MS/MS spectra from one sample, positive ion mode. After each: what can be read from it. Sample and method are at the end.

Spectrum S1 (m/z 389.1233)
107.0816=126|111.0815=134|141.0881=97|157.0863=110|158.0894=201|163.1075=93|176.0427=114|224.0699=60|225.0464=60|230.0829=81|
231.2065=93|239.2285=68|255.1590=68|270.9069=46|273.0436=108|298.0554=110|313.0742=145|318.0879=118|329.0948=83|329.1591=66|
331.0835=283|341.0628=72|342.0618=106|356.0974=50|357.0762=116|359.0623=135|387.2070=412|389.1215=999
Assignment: Best ion formula, uncertain: C20H21O8+. A better scan would help confirm this. Eluted at 9.8 min.

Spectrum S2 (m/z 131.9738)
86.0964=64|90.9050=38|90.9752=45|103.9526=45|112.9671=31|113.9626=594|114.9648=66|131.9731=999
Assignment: Reads as inorganic or metal-containing ion. (p = 0.80). Eluted at 10.0 min.

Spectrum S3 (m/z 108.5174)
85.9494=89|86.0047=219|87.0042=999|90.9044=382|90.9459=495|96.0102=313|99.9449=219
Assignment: Reads as inorganic or metal-containing ion. A better scan would help confirm this. (p = 0.78). Eluted at 10.0 min.

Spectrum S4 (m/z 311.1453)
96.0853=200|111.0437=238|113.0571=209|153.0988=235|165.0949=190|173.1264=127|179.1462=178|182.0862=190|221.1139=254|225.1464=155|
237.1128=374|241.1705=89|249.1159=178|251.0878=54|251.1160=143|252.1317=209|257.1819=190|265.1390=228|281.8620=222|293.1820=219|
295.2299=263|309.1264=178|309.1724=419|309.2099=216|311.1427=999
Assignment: Losses from the precursor: CH2O2 to 265.1390, C3H2O3 to 225.1464. Eluted at 9.9 min.

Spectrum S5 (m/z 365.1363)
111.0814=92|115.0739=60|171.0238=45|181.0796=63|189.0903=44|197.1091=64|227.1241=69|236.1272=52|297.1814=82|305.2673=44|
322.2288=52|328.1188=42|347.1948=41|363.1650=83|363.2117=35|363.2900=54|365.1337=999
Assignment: Best ion formula, uncertain: C20H22NaO5+. This ion alone may not settle the call. Eluted at 9.8 min.

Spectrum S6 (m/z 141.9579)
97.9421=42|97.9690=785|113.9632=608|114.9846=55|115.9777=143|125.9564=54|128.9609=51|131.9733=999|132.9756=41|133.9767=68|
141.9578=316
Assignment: Reads as inorganic or metal-containing ion. (p = 0.80). Eluted at 10.0 min.

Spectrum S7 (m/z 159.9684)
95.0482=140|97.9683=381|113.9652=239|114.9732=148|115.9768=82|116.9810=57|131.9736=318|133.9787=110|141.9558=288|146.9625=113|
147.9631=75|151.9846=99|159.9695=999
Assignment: Reads as inorganic or metal-containing ion. (p = 0.80). Eluted at 10.0 min.

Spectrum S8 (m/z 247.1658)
124.0868=999 [C6H10N3+]|125.0870=104|189.1106=62|206.1397=54 [C10H16N5+]|247.1679=481 [precursor]
Assignment: Best ion formula, uncertain: C12H19N6+. (p = 0.74). Eluted at 9.9 min.

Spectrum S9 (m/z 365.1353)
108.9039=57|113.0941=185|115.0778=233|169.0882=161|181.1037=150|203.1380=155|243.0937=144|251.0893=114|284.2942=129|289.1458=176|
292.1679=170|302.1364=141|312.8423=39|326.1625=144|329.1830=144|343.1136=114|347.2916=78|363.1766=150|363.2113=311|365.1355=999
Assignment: The ion is C20H22NaO5+. This ion alone may not settle the call. Some main peaks are unassigned, so the spectrum may be mixed. Eluted at 9.8 min.

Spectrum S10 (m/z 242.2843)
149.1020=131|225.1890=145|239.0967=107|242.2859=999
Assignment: The ion is C16H36N+. Eluted at 9.9 min.

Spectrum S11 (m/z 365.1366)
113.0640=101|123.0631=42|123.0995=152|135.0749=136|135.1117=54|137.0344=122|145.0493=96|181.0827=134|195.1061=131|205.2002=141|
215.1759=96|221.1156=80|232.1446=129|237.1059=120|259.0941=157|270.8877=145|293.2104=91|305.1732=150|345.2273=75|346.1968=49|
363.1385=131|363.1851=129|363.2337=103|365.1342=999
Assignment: Best ion formula, uncertain: C20H22NaO5+. This ion alone may not settle the call. Eluted at 9.8 min.

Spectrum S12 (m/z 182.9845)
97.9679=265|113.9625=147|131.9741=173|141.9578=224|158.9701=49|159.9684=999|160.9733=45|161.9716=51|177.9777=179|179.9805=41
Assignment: Reads as inorganic or metal-containing ion. (p = 0.80). Eluted at 10.0 min.

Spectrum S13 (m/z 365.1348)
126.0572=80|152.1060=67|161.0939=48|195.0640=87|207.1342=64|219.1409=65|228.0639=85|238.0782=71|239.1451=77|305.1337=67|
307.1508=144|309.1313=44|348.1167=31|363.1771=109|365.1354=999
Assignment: Best ion formula, uncertain: C20H22NaO5+. This ion alone may not settle the call. Eluted at 9.8 min.

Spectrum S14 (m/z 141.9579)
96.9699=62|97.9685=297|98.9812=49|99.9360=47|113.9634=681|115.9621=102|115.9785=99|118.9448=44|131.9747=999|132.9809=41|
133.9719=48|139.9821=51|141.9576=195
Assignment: Reads as inorganic or metal-containing ion. (p = 0.80). Eluted at 10.0 min.

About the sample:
Organism or sample type: Homo sapiens
Acquired on: maXis
Preparation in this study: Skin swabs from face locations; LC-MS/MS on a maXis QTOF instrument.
Time: end of washout, week 4
Treatment: no cleanser (washout, water only)
Material: facial skin swab
Study: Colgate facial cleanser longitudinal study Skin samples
